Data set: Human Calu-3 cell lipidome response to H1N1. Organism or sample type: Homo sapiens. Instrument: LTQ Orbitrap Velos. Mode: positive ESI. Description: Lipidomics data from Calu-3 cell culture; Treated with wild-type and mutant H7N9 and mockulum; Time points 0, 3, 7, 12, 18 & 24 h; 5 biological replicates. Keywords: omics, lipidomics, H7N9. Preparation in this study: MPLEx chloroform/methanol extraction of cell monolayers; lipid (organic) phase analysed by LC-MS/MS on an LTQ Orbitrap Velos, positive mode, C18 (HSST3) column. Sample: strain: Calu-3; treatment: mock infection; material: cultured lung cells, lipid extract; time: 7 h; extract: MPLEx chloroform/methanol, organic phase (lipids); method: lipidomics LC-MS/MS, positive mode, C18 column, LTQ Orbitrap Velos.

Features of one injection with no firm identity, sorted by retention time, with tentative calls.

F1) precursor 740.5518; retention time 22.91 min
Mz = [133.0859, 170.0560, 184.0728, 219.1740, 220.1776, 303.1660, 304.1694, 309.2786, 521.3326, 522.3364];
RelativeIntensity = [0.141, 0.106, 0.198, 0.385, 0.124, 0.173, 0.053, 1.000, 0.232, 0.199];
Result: Ion C38H78NO12+, likely [M+NH4]+ of C38H74O12; structure open. Confidence 0.83.
Chance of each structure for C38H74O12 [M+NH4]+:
CCCCCCCCC=CCCCCCCCC(=O)OCCOCCOCCOCCOCCOCCOCCOCCOCCOCCO (in silico) 0.19
none of these 0.81
Peak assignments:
309.2786 C20H37O2+
219.1740 C15H23O+
184.0728 C9H12O4+•
133.0859 C6H13O3+

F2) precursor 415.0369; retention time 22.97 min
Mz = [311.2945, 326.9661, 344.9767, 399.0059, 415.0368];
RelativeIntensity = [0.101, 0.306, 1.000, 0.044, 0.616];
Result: Likely inorganic or metal-containing ion. Confidence 0.80.

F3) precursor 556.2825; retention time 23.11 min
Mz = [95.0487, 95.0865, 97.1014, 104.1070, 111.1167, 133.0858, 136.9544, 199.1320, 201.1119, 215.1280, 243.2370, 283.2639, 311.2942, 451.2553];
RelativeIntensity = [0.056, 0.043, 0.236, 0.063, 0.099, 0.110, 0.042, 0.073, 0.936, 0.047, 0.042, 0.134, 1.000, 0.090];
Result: Low-mass fragments fit 133.0858 C6H13O3+, 111.1167 C8H15+, 104.1070 C5H14NO+, 97.1014 C7H13+.

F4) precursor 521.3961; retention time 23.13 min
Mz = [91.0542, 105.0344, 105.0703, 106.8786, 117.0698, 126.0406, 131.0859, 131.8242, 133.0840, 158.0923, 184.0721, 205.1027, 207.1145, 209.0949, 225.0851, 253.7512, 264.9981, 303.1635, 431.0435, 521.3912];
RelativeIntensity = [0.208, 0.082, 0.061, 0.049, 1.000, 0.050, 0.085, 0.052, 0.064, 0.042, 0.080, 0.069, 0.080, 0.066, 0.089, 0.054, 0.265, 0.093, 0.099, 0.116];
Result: Low-mass fragments fit 131.0859 C10H11+, 117.0698 C9H9+, 105.0703 C8H9+, 91.0542 C7H7+. Commonly read as 91.0542 (benzyl or tropylium), though other structures fit.

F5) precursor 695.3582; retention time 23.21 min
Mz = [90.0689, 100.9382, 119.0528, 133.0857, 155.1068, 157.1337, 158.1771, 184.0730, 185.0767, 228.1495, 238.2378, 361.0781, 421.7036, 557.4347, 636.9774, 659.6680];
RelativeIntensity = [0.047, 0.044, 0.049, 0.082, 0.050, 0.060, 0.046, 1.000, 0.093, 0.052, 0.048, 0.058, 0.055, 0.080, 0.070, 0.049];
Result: Ion formula probably C35H57N2O8P2+. This ion alone may not settle the call. Confidence 0.58.
Peak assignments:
184.0730 C5H15NO4P+
157.1337 C8H17N2O+
155.1068 C9H15O2+

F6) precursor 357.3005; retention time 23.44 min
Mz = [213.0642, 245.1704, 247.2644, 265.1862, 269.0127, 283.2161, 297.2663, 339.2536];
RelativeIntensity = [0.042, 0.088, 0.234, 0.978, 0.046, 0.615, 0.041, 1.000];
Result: The ion is C21H41O4+. This scan alone may not settle the call. Much of the strong signal is not assigned to this ion.

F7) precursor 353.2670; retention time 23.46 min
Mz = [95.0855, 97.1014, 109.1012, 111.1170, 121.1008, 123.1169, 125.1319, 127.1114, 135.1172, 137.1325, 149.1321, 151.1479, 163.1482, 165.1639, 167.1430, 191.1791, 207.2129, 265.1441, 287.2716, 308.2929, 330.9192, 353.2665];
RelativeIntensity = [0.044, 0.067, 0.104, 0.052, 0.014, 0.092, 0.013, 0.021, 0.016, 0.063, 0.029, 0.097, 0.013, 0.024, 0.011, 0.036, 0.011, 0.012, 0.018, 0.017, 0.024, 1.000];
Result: Low-mass fragments fit 167.1430 C11H19O+, 165.1639 C12H21+, 163.1482 C12H19+, 151.1479 C11H19+, 149.1321 C11H17+, 137.1325 C10H17+, 135.1172 C10H15+, 125.1319 C9H17+, 123.1169 C9H15+, 121.1008 C9H13+, 111.1170 C8H15+, 109.1012 C8H13+, 97.1014 C7H13+, 95.0855 C7H11+.

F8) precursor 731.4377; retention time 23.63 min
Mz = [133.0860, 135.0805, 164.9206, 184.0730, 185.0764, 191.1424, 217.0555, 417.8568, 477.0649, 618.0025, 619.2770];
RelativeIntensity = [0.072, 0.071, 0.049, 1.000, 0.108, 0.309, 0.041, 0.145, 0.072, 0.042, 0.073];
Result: Low-mass fragments fit 135.0805 C9H11O+, 133.0860 C6H13O3+.

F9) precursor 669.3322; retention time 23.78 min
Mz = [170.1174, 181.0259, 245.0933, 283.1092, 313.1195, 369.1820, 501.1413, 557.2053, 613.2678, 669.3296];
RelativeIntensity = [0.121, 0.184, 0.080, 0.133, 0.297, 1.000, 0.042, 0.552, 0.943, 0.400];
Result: Losses from the precursor: C4H8 to 613.2678. Low-mass fragments fit 170.1174 C9H16NO2+. Candidate ion formulas, none certain: C41H46N2NaO5+ 0.13.

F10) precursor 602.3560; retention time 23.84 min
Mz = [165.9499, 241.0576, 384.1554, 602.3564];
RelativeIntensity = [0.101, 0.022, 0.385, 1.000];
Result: [M+Na]+ of C34H49N3O5, probably Cn1c(=O)n(Cc2cc(C(C)(C)C)c(O)c(C(C)(C)C)c2)c(=O)n(Cc2cc(C(C)(C)C)c(O)c(C(C)(C)C)c2)c1=O. This scan alone may not settle the call. Confidence 0.73.
Chance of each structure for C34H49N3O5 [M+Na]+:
Cn1c(=O)n(Cc2cc(C(C)(C)C)c(O)c(C(C)(C)C)c2)c(=O)n(Cc2cc(C(C)(C)C)c(O)c(C(C)(C)C)c2)c1=O 0.73
none of these 0.27
Peak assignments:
602.3564 C34H49N3NaO5+ (precursor)
241.0576 C11H10N2NaO3+

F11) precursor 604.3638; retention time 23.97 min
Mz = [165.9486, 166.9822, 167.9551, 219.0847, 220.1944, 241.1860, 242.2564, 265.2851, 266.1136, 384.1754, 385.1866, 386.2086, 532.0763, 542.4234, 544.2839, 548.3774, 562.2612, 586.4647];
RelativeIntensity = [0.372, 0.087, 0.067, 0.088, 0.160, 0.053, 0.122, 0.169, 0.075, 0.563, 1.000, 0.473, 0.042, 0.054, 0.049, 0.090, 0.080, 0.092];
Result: Ion formula probably C34H49N3NaO5+. The selected precursor is its M+2 isotope peak. Confidence 0.66.

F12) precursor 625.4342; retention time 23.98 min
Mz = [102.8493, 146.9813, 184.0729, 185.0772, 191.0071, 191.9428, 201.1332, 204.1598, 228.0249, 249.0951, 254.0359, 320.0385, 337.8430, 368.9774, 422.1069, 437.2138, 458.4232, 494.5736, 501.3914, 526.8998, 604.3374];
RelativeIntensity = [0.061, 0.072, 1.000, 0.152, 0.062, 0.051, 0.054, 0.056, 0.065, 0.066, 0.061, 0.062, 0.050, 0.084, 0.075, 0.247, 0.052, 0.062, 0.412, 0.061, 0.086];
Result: Probably SM 29:5;O2, C34H61N2O6P, as [M+H]+. Confidence 0.71.
Peak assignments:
204.1598 C10H22NO3+
184.0729 C5H15NO4P+

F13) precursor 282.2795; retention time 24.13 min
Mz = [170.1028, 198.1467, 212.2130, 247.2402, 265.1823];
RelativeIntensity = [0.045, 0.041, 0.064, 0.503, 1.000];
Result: Ion formula probably C18H36NO+. Much of the strong signal is not assigned to this ion.

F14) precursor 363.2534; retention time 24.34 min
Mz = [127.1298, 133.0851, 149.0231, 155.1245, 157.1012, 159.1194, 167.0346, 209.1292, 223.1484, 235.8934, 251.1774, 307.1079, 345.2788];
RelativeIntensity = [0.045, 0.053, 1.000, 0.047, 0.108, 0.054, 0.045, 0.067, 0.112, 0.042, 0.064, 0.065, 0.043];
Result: [M+H]+ of C22H34O4; a weak lead is Diheptyl phthalate, CCCCCCCOC(=O)c1ccccc1C(=O)OCCCCCCC or something close to it. Confidence 0.57.
Chance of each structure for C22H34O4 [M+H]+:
Diheptyl phthalate, CCCCCCCOC(=O)c1ccccc1C(=O)OCCCCCCC 0.17
Diisoheptyl phthalate, CC(C)CCCCOC(=O)c1ccccc1C(=O)OCCCCC(C)C 0.10
none of these 0.73
Peak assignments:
167.0346 C8H7O4+ (C14H28 lost)
157.1012 C12H13+
149.0231 C8H5O3+

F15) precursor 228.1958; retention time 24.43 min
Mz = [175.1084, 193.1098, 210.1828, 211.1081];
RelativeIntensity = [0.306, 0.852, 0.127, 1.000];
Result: Ion formula probably C13H26NO2+. This scan alone may not settle the call. Much of the strong signal is not assigned to this ion.

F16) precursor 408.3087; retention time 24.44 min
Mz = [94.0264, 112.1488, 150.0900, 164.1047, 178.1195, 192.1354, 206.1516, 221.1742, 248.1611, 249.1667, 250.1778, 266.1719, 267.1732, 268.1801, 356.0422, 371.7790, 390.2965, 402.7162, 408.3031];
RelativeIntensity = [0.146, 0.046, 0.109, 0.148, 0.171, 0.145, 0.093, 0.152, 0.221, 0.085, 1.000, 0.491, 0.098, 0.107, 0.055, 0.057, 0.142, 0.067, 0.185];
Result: Ion formula probably C22H43NNaO4+. This scan alone may not settle the call. Confidence 0.80.
Peak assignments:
390.2965 C22H41NNaO3+ (H2O lost)
266.1719 C13H25NNaO3+ (C9H18O lost)
250.1778 C13H25NNaO2+ (C9H18O2 lost)
248.1611 C13H23NNaO2+ (C9H20O2 lost)
221.1742 C11H25O4+ (C11H18NNa lost)
206.1516 C11H21NNaO+
192.1354 C10H19NNaO+
178.1195 C9H17NNaO+
164.1047 C8H15NNaO+
94.0264 C3H5NNaO+

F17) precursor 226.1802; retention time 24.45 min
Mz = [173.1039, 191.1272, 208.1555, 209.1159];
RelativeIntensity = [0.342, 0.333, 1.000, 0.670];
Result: The ion is C13H24NO2+. This scan alone may not settle the call. Much of the strong signal is not assigned to this ion.

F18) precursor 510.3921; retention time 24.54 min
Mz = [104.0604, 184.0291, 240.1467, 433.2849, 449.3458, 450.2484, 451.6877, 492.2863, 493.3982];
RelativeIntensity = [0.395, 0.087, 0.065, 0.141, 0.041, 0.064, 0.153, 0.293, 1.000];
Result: Ion formula probably C26H57NO6P+.

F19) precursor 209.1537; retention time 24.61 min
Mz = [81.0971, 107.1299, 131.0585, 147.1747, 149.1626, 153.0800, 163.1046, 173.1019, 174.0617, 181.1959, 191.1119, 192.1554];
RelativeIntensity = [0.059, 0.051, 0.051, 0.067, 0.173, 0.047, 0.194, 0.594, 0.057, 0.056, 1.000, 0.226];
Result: The ion is C13H21O2+. This scan alone may not settle the call. Much of the strong signal is not assigned to this ion.

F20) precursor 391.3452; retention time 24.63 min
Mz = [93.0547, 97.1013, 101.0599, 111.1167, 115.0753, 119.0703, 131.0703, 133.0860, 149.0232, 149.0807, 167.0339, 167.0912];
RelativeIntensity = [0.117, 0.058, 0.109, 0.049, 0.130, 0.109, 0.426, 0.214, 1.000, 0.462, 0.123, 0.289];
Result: Low-mass fragments fit 133.0860 C6H13O3+, 131.0703 C6H11O3+, 119.0703 C5H11O3+, 115.0753 C6H11O2+, 101.0599 C5H9O2+, 97.1013 C7H13+, 93.0547 C3H9O3+. Commonly read as 133.0860 (polyethylene glycol unit), though other structures fit.

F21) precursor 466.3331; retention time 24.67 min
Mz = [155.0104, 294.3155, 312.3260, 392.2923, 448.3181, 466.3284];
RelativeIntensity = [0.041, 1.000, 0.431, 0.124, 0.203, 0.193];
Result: Candidate ion formulas, none certain: C30H44NO3+ 0.12.

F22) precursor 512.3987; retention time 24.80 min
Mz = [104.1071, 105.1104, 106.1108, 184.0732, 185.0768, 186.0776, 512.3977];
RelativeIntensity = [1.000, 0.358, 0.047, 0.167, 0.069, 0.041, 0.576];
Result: Ion formula probably C26H57NO6P+. The selected precursor is its M+2 isotope peak. Confidence 0.76.
